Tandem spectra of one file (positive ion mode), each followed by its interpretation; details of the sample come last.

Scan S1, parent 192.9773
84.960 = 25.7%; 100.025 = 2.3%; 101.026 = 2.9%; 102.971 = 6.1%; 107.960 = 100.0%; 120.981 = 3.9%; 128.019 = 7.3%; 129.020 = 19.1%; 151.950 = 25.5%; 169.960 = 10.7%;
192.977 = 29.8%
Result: Probably not a sample metabolite as such: calcium adduct ion, CaC3H4N3O3Na+. (p = 0.76). Observed at 0.5 min.

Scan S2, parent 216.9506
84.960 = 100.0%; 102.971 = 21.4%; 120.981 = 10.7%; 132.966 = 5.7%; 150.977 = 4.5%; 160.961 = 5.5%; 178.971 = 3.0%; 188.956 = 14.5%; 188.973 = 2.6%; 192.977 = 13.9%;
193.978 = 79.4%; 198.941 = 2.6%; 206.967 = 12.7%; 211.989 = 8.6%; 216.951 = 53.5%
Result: Likely inorganic or metal-containing ion. (p = 0.80). Observed at 0.5 min.

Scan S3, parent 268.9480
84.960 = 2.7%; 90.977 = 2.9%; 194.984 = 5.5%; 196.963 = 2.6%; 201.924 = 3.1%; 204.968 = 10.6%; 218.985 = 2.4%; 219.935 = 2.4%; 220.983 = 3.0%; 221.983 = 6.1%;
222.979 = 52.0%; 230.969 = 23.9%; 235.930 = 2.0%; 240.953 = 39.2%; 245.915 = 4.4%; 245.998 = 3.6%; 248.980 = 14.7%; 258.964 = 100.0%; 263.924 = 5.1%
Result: Likely inorganic or metal-containing ion. (p = 0.80). Observed at 0.6 min.

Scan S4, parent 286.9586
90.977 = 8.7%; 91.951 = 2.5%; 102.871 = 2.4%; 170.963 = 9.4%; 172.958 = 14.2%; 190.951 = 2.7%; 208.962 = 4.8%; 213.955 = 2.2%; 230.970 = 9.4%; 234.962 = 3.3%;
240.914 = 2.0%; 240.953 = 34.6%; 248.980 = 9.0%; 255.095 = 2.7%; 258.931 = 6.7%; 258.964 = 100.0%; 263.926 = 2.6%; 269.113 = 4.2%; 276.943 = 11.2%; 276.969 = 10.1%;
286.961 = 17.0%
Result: Likely inorganic or metal-containing ion. (p = 0.80). Observed at 0.6 min.

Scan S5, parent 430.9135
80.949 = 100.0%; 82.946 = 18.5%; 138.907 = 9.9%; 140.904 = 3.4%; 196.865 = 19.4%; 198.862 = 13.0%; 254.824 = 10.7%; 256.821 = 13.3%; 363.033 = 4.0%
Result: Likely inorganic or metal-containing ion. (p = 0.80). Observed at 0.6 min.

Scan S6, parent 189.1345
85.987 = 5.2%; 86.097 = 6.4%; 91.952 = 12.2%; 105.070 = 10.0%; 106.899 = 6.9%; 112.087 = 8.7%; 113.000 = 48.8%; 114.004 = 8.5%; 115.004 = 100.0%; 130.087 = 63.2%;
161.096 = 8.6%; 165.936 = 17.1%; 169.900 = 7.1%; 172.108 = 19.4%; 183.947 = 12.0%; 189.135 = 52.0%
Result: Composition C7H17N4O2+; not identified further. A better scan would help confirm this. Some main peaks are unassigned, so the spectrum may be mixed. Observed at 0.6 min.

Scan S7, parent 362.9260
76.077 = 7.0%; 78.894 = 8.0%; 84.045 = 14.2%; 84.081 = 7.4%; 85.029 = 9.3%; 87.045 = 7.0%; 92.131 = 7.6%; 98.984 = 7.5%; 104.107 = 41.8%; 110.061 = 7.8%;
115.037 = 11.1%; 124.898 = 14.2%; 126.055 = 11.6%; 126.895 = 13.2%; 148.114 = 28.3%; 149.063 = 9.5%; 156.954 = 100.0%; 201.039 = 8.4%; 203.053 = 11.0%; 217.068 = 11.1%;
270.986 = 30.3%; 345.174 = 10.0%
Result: Likely inorganic or metal-containing ion. A better scan would help confirm this. (p = 0.78). Observed at 0.6 min.

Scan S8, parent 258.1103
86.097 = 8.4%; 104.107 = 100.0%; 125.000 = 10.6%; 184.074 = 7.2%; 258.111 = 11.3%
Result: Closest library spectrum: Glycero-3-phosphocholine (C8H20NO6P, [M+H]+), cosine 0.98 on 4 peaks; too weak to name it. Ranked ion formulas (unconfirmed): C8H21NO6P+, score 0.75; C10H21KNO4+, score 0.14. Assuming C8H21NO6P+: peaks explained: 184.074 C5H15NO4P+, 125.000 C2H6O4P+, 104.107 C5H14NO+, 86.097 C5H12N+. Observed at 0.6 min.

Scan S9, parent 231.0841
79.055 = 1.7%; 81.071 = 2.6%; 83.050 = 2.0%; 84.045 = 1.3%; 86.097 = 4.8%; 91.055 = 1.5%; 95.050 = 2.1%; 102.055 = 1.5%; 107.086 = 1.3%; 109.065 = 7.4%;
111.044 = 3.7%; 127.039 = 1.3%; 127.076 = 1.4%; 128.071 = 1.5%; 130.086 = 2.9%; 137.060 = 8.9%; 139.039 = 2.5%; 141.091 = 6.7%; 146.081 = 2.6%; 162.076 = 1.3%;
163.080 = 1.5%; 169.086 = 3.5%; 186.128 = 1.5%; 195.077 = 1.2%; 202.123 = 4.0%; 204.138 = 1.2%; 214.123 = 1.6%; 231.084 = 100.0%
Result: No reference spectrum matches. No formula scored well. Low-mass fragments fit 128.071 C6H10NO2+, 107.086 C8H11+, 102.055 C4H8NO2+, 95.050 C6H7O+, 91.055 C7H7+, 84.045 C4H6NO+, 81.071 C6H9+, 79.055 C6H7+. Possible markers: 91.055 (benzyl or tropylium), 84.045 (glutamate or glutamine fragment). Observed at 0.6 min.

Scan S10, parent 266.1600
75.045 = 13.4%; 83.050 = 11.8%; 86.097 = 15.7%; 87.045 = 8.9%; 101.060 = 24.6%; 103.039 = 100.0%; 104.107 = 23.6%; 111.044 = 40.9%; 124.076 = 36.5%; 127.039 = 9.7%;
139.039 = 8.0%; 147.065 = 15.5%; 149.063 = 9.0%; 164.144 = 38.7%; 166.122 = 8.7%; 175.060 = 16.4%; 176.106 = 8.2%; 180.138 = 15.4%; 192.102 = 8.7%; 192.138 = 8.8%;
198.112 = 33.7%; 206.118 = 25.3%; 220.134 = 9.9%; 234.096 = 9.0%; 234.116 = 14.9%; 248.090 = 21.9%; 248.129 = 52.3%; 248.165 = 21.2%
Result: Tentative composition C11H24NO6+. (p = 0.82). Observed at 0.6 min.
Peak assignments: 198.112 C10H16NO3+ | 166.122 C10H16NO+ | 147.065 C6H11O4+ | 139.039 C7H7O3+ | 127.039 C6H7O3+ | 124.076 C7H10NO+ | 111.044 C6H7O2+ | 104.107 C5H14NO+ | 103.039 C4H7O3+ | 101.060 C5H9O2+ | 87.045 C4H7O2+ | 86.097 C5H12N+ | 83.050 C5H7O+ | 75.045 C3H7O2+

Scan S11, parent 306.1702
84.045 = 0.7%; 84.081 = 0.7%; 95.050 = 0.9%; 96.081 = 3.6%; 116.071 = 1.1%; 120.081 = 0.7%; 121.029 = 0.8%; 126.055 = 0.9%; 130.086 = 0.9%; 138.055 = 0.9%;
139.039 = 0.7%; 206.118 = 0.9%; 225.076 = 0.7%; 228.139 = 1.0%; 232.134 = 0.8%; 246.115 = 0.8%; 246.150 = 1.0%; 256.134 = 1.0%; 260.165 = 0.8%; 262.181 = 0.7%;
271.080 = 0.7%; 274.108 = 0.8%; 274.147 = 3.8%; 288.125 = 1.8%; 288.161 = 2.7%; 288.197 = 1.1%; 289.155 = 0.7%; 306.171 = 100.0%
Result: Tentative composition C17H24NO4+. (p = 0.54). Observed at 0.7 min.
Ranked candidates for C17H23NO4 [M+H]+: COC1CC=C2CCN3CCCC4(O)COC(=O)C=C4C23C1 26% | CC1=CC(C2CCC3C4C(CCCN23)OC(=O)C4C)OC1=O 7% | COC1CC=C2CCN3CCCC4(CO)OC(=O)C=C4C23C1 7% | other 60%
Peak assignments: 306.171 C17H24NO4+ precursor | 288.161 C17H22NO3+ | 262.181 C16H24NO2+ | 260.165 C16H22NO2+ | 256.134 C16H18NO2+ | 246.150 C15H20NO2+ | 232.134 C14H18NO2+ | 228.139 C15H18NO+ | 206.118 C12H16NO2+ | 139.039 C7H7O3+ | 138.055 C7H8NO2+ | 130.086 C6H12NO2+ | 126.055 C6H8NO2+ | 121.029 C7H5O2+ | 120.081 C8H10N+ | 116.071 C5H10NO2+ | 96.081 C6H10N+ | 95.050 C6H7O+ | 84.081 C5H10N+ | 84.045 C4H6NO+

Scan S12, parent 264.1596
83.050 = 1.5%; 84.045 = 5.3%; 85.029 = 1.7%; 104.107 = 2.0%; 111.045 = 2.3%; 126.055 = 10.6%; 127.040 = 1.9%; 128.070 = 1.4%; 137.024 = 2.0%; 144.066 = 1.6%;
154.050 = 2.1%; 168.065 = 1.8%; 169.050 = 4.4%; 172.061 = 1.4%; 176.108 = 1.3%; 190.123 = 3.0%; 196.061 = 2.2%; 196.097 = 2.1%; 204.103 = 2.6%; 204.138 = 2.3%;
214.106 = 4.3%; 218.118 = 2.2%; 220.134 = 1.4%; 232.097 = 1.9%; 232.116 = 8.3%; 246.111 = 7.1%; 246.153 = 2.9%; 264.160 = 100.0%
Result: Tentative composition C15H22NO3+. (p = 0.76). Observed at 0.7 min.
Peak assignments: 264.160 C15H22NO3+ precursor | 220.134 C13H18NO2+ | 218.118 C13H16NO2+ | 204.138 C13H18NO+ | 204.103 C12H14NO2+ | 196.097 C10H14NO3+ | 190.123 C12H16NO+ | 176.108 C11H14NO+ | 168.065 C8H10NO3+ | 154.050 C7H8NO3+ | 144.066 C6H10NO3+ | 137.024 C7H5O3+ | 128.070 C6H10NO2+ | 127.040 C6H7O3+ | 126.055 C6H8NO2+ | 111.045 C6H7O2+ | 104.107 C5H14NO+ | 85.029 C4H5O2+ | 84.045 C4H6NO+ | 83.050 C5H7O+

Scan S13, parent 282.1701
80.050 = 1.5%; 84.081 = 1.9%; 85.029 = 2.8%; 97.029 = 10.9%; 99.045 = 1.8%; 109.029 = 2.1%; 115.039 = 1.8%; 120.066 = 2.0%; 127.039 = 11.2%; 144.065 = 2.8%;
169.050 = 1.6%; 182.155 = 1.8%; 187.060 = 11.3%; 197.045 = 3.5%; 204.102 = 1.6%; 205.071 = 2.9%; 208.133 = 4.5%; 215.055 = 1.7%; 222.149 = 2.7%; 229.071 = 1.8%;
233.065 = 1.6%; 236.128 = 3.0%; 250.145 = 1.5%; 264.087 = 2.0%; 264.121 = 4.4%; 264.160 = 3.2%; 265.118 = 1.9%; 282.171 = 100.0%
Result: Composition C15H24NO4+; not identified further. (p = 0.98). Observed at 0.7 min.
Peak assignments: 282.171 C15H24NO4+ precursor | 264.160 C15H22NO3+ | 250.145 C14H20NO3+ | 222.149 C13H20NO2+ | 204.102 C12H14NO2+ | 182.155 C11H20NO+ | 169.050 C8H9O4+ | 144.065 C6H10NO3+ | 127.039 C6H7O3+ | 120.066 C4H10NO3+ | 115.039 C5H7O3+ | 109.029 C6H5O2+ | 99.045 C5H7O2+ | 97.029 C5H5O2+ | 85.029 C4H5O2+ | 84.081 C5H10N+ | 80.050 C5H6N+

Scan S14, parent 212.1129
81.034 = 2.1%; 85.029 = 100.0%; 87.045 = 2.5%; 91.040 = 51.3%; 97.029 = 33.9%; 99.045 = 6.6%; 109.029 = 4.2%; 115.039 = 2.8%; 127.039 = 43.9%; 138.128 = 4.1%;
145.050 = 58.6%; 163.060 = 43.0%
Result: [M+NH4]+ of C7H14O6; a weak lead is Methyl beta-galactoside, COC1OC(CO)C(O)C(O)C1O or something close to it. Class: Organooxygen compounds. (p = 0.51). Observed at 0.7 min.
Ranked candidates for C7H14O6 [M+NH4]+: Methyl beta-galactoside, COC1OC(CO)C(O)C(O)C1O 51% | 1-(5-hydroxy-4-methoxy-1,3-dioxan-2-yl)ethane-1,2-diol, COC1OC(C(O)CO)OCC1O 11% | other 38%
Peak assignments: 163.060 C6H11O5+ | 145.050 C6H9O4+ | 127.039 C6H7O3+ | 109.029 C6H5O2+ | 99.045 C5H7O2+ | 97.029 C5H5O2+ | 91.040 C3H7O3+ | 85.029 C4H5O2+

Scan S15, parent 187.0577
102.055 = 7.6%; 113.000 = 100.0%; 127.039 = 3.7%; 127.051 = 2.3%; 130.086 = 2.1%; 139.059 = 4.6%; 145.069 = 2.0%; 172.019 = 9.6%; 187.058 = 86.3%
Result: Tentative composition C6H12NaO5+. Observed at 0.7 min.

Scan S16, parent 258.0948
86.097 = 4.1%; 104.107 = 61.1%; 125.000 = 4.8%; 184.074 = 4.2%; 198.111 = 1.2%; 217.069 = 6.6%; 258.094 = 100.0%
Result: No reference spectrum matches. Ranked ion formulas (unconfirmed): C15H16NOS+, score 0.54; C9H17NNaO6+, score 0.46. Top candidate: [M+H]+ of C15H15NOS. Low-mass fragments fit 104.107 C5H14NO+, 86.097 C5H12N+. Possible markers: 104.107 (choline). Observed at 0.8 min.

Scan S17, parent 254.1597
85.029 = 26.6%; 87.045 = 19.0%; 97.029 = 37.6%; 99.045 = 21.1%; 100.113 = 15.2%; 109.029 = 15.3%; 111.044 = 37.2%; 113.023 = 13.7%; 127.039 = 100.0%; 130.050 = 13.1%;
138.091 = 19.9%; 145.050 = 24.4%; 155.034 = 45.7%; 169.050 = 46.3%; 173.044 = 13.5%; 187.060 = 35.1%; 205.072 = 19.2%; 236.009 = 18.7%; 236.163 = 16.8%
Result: Tentative composition C10H24NO6+. The call may need more than this one scan. (p = 0.75). Observed at 0.8 min.
Ranked candidates for C10H20O6 [M+NH4]+: 2-[2-(2-methoxyethoxy)ethoxy]ethyl 2-methoxyacetate, COCCOCCOCCOC(=O)COC 10% | methyl 2-[2-[2-(2-methoxyethoxy)ethoxy]ethoxy]acetate, COCCOCCOCCOCC(=O)OC 8% | COCCOCCOCCOC(=O)C(C)O (in silico) 8% | other 74%
Peak assignments: 127.039 C6H7O3+ | 113.023 C5H5O3+ | 111.044 C6H7O2+ | 109.029 C6H5O2+ | 99.045 C5H7O2+ | 97.029 C5H5O2+ | 87.045 C4H7O2+ | 85.029 C4H5O2+

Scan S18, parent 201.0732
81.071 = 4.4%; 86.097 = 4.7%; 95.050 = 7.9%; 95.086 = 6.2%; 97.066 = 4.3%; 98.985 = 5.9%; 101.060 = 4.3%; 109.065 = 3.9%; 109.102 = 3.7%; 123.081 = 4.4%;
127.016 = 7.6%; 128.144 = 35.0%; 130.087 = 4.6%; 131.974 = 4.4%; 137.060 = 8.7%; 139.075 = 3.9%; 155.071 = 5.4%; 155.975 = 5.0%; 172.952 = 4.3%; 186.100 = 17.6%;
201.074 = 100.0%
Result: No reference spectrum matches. No formula scored well. Low-mass fragments fit 101.060 C5H9O2+. Observed at 0.8 min.

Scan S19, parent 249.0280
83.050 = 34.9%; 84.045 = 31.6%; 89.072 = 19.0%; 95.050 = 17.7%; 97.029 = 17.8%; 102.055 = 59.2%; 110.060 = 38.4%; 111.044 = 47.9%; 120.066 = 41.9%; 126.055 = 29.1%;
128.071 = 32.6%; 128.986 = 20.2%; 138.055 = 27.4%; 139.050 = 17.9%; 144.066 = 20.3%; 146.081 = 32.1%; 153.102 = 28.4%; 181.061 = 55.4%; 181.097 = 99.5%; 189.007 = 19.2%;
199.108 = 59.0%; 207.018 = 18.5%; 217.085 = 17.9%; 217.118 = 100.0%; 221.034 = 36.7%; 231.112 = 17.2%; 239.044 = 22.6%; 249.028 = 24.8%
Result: Probably not a sample metabolite as such: calcium adduct ion, CaC7H13O7+. A better scan would help confirm this. (p = 0.83). Observed at 0.8 min.

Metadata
Source given for the study: environmental samples
MS platform: Q Exactive
Study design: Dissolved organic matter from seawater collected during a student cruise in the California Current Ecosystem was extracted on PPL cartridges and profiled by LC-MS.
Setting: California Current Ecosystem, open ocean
Material: seawater dissolved organic matter
Extract: solid-phase extraction, PPL cartridge
Project: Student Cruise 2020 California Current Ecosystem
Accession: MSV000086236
